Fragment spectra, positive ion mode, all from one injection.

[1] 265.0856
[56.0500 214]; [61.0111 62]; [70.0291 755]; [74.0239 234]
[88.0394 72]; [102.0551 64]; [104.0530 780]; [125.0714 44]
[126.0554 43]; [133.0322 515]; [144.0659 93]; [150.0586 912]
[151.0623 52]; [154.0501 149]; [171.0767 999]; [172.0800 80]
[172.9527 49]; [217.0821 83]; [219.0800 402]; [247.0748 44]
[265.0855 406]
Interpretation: Tentatively CSCCC(NC(=O)CC(N)C(=O)O)C(=O)O or a related isomer (C9H16N2O5S, [M+H]+). It comes off at 1.0 min.
Candidates for C9H16N2O5S [M+H]+, with the chance of each: 47% CSCCC(NC(=O)CC(N)C(=O)O)C(=O)O; 53% something else
Peaks: m/z 265.0855 precursor; m/z 247.0748 C9H15N2O4S+ loss of H2O; m/z 219.0800 C8H15N2O3S+ loss of CH2O2; m/z 217.0821 C8H13N2O5+ loss of CH4S; m/z 171.0767 C7H11N2O3+ loss of C2H6O2S; m/z 154.0501 C7H8NO3+; m/z 150.0586 C5H12NO2S+; m/z 144.0659 C6H10NO3+; m/z 133.0322 C5H9O2S+; m/z 126.0554 C6H8NO2+; m/z 125.0714 C6H9N2O+; m/z 104.0530 C4H10NS+; m/z 102.0551 C4H8NO2+; m/z 88.0394 C3H6NO2+; m/z 74.0239 C2H4NO2+; m/z 70.0291 C3H4NO+; m/z 61.0111 C2H5S+; m/z 56.0500 C3H6N+

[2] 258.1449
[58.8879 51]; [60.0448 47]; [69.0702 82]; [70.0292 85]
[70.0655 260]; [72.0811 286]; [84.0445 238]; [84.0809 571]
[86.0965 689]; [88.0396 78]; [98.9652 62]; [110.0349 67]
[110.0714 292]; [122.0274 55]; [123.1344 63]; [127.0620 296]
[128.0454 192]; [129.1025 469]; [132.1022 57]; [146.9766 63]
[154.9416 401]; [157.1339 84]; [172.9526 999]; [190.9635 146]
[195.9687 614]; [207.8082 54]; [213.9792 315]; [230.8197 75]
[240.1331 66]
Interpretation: Best ion formula, uncertain: C11H20N3O4+. It comes off at 1.2 min.
Peaks: m/z 157.1339 C8H17N2O+; m/z 132.1022 C6H14NO2+; m/z 129.1025 C6H13N2O+; m/z 128.0454 C4H6N3O2+; m/z 110.0714 C5H8N3+; m/z 110.0349 C4H4N3O+; m/z 88.0396 C3H6NO2+; m/z 86.0965 C5H12N+; m/z 84.0809 C5H10N+; m/z 84.0445 C4H6NO+; m/z 72.0811 C4H10N+; m/z 70.0655 C4H8N+; m/z 70.0292 C3H4NO+; m/z 69.0702 C5H9+; m/z 60.0448 C2H6NO+

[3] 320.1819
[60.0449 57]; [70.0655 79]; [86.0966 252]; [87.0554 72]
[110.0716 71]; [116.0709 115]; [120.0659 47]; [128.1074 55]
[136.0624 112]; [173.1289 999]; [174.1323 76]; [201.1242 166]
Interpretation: Ion C13H26N3O6+, likely [M+H]+ of C13H25N3O6; structure open. It comes off at 1.1 min.
Candidates for C13H25N3O6 [M+H]+, with the chance of each: 30% Ser-Ile-Thr, CCC(C)C(NC(=O)C(N)CO)C(=O)NC(C(=O)O)C(C)O; 7% Ser-Leu-Thr, CC(C)CC(NC(=O)C(N)CO)C(=O)NC(C(=O)O)C(C)O; 63% something else
Peaks: m/z 201.1242 C9H17N2O3+; m/z 173.1289 C8H17N2O2+; m/z 128.1074 C7H14NO+; m/z 120.0659 C4H10NO3+; m/z 116.0709 C5H10NO2+; m/z 110.0716 C5H8N3+; m/z 87.0554 C3H7N2O+; m/z 86.0966 C5H12N+; m/z 70.0655 C4H8N+; m/z 60.0449 C2H6NO+

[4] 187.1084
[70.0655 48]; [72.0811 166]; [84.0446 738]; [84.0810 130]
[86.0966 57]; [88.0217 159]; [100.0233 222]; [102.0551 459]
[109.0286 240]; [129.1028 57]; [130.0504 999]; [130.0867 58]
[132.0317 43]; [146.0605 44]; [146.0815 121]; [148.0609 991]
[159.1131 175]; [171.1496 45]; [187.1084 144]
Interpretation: Ion C8H15N2O3+, likely [M+H]+ of C8H14N2O3; structure open. It comes off at 1.0 min.
Peaks: m/z 187.1084 precursor; m/z 159.1131 C7H15N2O2+ loss of CO; m/z 146.0815 C6H12NO3+ loss of C2H3N; m/z 130.0867 C6H12NO2+ loss of C2H3NO; m/z 130.0504 C5H8NO3+ loss of C3H7N; m/z 129.1028 C6H13N2O+ loss of C2H2O2; m/z 109.0286 C6H5O2+ loss of C2H10N2O; m/z 102.0551 C4H8NO2+ loss of C4H7NO; m/z 86.0966 C5H12N+; m/z 84.0810 C5H10N+; m/z 84.0446 C4H6NO+; m/z 72.0811 C4H10N+; m/z 70.0655 C4H8N+

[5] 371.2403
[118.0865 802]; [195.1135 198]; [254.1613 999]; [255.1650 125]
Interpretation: By mass alone: 118.0865 C5H12NO2+. It comes off at 0.8 min.

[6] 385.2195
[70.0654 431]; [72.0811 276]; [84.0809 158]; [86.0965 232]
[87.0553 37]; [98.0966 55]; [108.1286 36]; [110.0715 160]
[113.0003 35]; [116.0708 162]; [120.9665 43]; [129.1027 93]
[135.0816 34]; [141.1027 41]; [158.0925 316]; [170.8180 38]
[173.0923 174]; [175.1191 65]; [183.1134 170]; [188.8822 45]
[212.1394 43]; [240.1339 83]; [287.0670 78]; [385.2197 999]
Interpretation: By mass alone: 173.0923 C7H13N2O3+, 158.0925 C6H12N3O2+, 141.1027 C7H13N2O+, 129.1027 C6H13N2O+, 116.0708 C5H10NO2+, 110.0715 C5H8N3+, 98.0966 C6H12N+, 87.0553 C3H7N2O+, 86.0965 C5H12N+, 84.0809 C5H10N+, 72.0811 C4H10N+, 70.0654 C4H8N+. It comes off at 0.9 min.

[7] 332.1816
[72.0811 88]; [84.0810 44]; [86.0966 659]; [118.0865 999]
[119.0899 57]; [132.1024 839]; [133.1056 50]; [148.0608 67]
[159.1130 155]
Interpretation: Best ion formula, uncertain: C14H26N3O6+. It comes off at 0.8 min.
Peaks: m/z 159.1130 C7H15N2O2+; m/z 148.0608 C5H10NO4+; m/z 132.1024 C6H14NO2+; m/z 118.0865 C5H12NO2+; m/z 86.0966 C5H12N+; m/z 84.0810 C5H10N+; m/z 72.0811 C4H10N+

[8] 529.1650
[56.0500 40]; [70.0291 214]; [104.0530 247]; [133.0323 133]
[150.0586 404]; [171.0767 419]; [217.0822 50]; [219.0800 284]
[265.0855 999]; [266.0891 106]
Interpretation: The ion at 265.0855 would be the monomer if this is a proton-bound dimer. By mass alone: 171.0767 C7H11N2O3+, 70.0291 C3H4NO+. Ranked ion formulas (unconfirmed): C26H29N2O8S+ (98% of fragment height). It comes off at 0.8 min.

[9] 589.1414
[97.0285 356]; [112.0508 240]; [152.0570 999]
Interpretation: Tentatively Nc1ccn(C2OC(COP(=O)(O)OC3C(CO)OC(n4cnc5c(=O)[nH]c(N)nc54)C3O)C(O)C2O)c(=O)n1 or a related isomer (C19H25N8O12P, [M+H]+). It comes off at 0.9 min.
Candidates for C19H25N8O12P [M+H]+, with the chance of each: 37% Nc1ccn(C2OC(COP(=O)(O)OC3C(CO)OC(n4cnc5c(=O)[nH]c(N)nc54)C3O)C(O)C2O)c(=O)n1; 22% Nc1ccn(C2OC(COP(=O)(O)OC3C(O)C(CO)OC3n3cnc4c(=O)[nH]c(N)nc43)C(O)C2O)c(=O)n1; 9% Nc1ccn(C2OC(CO)C(OP(=O)(O)OCC3OC(n4cnc5c(=O)[nH]c(N)nc54)C(O)C3O)C2O)c(=O)n1; 4% N=c1ccn(C2OC(CO)C(O)C2OP(=O)(O)OCC2OC(n3cnc4c(O)nc(=N)[nH]c43)C(O)C2O)c(O)n1; 4% N=C1N=C2C(N=CN2C2OC(CO)C(C(OP(=O)(O)O)C3OC(n4ccc(N)nc4=O)C(O)C3O)C2O)C(=O)N1; 24% something else
Peaks: m/z 152.0570 C5H6N5O+; m/z 112.0508 C4H6N3O+; m/z 97.0285 C5H5O2+

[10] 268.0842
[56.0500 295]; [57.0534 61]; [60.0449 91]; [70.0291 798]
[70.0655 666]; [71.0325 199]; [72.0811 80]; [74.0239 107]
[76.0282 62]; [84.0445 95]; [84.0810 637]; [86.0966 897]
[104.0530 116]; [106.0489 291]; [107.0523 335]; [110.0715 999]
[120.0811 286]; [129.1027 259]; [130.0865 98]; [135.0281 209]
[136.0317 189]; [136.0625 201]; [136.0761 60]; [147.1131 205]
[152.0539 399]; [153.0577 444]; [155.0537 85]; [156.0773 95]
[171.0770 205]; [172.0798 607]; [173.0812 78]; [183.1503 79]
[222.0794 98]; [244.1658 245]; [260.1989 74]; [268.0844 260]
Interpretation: By mass alone: 136.0761 C8H10NO+, 130.0865 C6H12NO2+, 129.1027 C6H13N2O+, 120.0811 C8H10N+, 110.0715 C5H8N3+, 86.0966 C5H12N+, 84.0810 C5H10N+, 84.0445 C4H6NO+, 74.0239 C2H4NO2+, 72.0811 C4H10N+, 70.0655 C4H8N+, 70.0291 C3H4NO+, 60.0449 C2H6NO+, 56.0500 C3H6N+. It comes off at 0.9 min.

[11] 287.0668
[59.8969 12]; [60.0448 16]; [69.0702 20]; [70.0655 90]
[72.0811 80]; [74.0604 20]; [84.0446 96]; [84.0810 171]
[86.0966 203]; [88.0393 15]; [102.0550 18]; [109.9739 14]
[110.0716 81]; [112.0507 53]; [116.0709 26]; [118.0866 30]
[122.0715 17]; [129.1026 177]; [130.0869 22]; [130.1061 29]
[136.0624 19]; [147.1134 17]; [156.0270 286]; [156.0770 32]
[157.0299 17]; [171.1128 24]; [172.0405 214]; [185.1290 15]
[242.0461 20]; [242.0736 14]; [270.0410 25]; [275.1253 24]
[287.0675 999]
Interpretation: By mass alone: 156.0770 C6H10N3O2+, 122.0715 C6H8N3+, 112.0507 C4H6N3O+, 110.0716 C5H8N3+, 102.0550 C4H8NO2+, 88.0393 C3H6NO2+, 86.0966 C5H12N+, 84.0810 C5H10N+, 84.0446 C4H6NO+, 74.0604 C3H8NO+, 72.0811 C4H10N+, 70.0655 C4H8N+, 69.0702 C5H9+, 60.0448 C2H6NO+. It comes off at 0.9 min.

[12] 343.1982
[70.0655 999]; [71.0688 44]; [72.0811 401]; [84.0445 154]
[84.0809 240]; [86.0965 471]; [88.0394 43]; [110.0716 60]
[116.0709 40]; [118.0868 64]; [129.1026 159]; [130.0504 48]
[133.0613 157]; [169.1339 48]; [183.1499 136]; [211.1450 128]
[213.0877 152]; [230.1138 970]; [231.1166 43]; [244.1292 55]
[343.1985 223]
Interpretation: Tentatively Ile-Pro-Asn, CCC(C)C(N)C(=O)N1CCCC1C(=O)NC(CC(N)=O)C(=O)O or a related isomer (C15H26N4O5, [M+H]+). It comes off at 1.0 min.
Candidates for C15H26N4O5 [M+H]+, with the chance of each: 7% Leu-Pro-Asn, CC(C)CC(N)C(=O)N1CCCC1C(=O)NC(CC(N)=O)C(=O)O; 4% Ile-Pro-Asn, CCC(C)C(N)C(=O)N1CCCC1C(=O)NC(CC(N)=O)C(=O)O; 89% something else
Peaks: m/z 343.1985 precursor; m/z 244.1292 C10H18N3O4+ loss of C5H9NO; m/z 230.1138 C9H16N3O4+; m/z 213.0877 C9H13N2O4+; m/z 211.1450 C11H19N2O2+; m/z 183.1499 C10H19N2O+; m/z 169.1339 C9H17N2O+; m/z 133.0613 C4H9N2O3+; m/z 130.0504 C5H8NO3+; m/z 129.1026 C6H13N2O+; m/z 118.0868 C5H12NO2+; m/z 116.0709 C5H10NO2+; m/z 110.0716 C5H8N3+; m/z 88.0394 C3H6NO2+; m/z 86.0965 C5H12N+; m/z 84.0809 C5H10N+; m/z 84.0445 C4H6NO+; m/z 72.0811 C4H10N+; m/z 70.0655 C4H8N+

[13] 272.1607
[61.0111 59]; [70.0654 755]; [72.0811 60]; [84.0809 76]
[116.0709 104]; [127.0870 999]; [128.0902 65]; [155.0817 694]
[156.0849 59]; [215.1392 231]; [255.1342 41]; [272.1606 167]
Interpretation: Tentatively Gly-Pro-Val, CC(C)C(NC(=O)C1CCCN1C(=O)CN)C(=O)O or a related isomer (C12H21N3O4, [M+H]+). Likely class: Polypeptides. It comes off at 1.0 min.
Candidates for C12H21N3O4 [M+H]+, with the chance of each: 68% Gly-Pro-Val, CC(C)C(NC(=O)C1CCCN1C(=O)CN)C(=O)O; 32% something else
Peaks: m/z 272.1606 precursor; m/z 255.1342 C12H19N2O4+ loss of NH3; m/z 215.1392 C10H19N2O3+ loss of C2H3NO; m/z 155.0817 C7H11N2O2+; m/z 127.0870 C6H11N2O+; m/z 116.0709 C5H10NO2+; m/z 84.0809 C5H10N+; m/z 72.0811 C4H10N+; m/z 70.0654 C4H8N+

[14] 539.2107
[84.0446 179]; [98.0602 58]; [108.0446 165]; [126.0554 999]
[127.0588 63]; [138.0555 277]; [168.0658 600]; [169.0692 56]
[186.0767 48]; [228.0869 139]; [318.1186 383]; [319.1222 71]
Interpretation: Likely (NAG)(DAM)-None, CC(=O)NC1C(OC2C(COC(C)=O)OC(O)C(NC(C)=O)C2OC(C)C(=O)O)OC(CO)C(O)C1O or a close isomer (C21H34N2O14, [M+H]+). It comes off at 1.2 min.
Candidates for C21H34N2O14 [M+H]+, with the chance of each: 44% (NAG)(DAM)-None, CC(=O)NC1C(OC2C(COC(C)=O)OC(O)C(NC(C)=O)C2OC(C)C(=O)O)OC(CO)C(O)C1O; 3% (DAG)(NAM)-None, CC(=O)NC1C(OC2C(CO)OC(O)C(NC(C)=O)C2OC(C)C(=O)O)OC(COC(C)=O)C(O)C1O; 53% something else
Peaks: m/z 318.1186 C13H20NO8+; m/z 228.0869 C10H14NO5+; m/z 186.0767 C8H12NO4+; m/z 168.0658 C8H10NO3+; m/z 138.0555 C7H8NO2+; m/z 126.0554 C6H8NO2+; m/z 108.0446 C6H6NO+; m/z 98.0602 C5H8NO+; m/z 84.0446 C4H6NO+

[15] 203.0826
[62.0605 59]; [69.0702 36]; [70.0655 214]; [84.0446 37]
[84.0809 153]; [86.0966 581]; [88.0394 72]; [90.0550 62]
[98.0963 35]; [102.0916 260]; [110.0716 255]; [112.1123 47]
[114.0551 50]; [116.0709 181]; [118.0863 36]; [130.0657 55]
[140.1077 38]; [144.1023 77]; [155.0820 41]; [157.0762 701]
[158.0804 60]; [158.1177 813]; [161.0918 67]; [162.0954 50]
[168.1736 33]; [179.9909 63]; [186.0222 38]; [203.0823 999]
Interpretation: Best ion formula, uncertain: C11H11N2O2+. This spectrum alone may not be enough to confirm it. It comes off at 0.8 min.

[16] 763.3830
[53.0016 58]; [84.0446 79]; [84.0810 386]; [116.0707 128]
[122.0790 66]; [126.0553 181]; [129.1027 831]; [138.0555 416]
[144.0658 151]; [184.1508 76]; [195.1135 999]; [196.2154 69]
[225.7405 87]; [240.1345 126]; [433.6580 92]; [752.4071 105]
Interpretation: By mass alone: 144.0658 C6H10NO3+, 138.0555 C7H8NO2+, 129.1027 C6H13N2O+, 126.0553 C6H8NO2+, 116.0707 C5H10NO2+, 84.0810 C5H10N+, 84.0446 C4H6NO+. It comes off at 0.9 min.

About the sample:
Sample origin: Staphylococcus aureus
MS platform: Q Exactive
Preparation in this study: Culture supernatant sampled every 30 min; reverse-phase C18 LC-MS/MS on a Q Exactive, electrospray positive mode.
Strain: USA300
Method: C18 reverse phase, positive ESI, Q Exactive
Time: 190 min
Material: culture supernatant
Medium: RPMI + 10% LB
Dataset: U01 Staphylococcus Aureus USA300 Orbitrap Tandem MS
Keywords: RPMI, CA-MHB, Exometabolomics
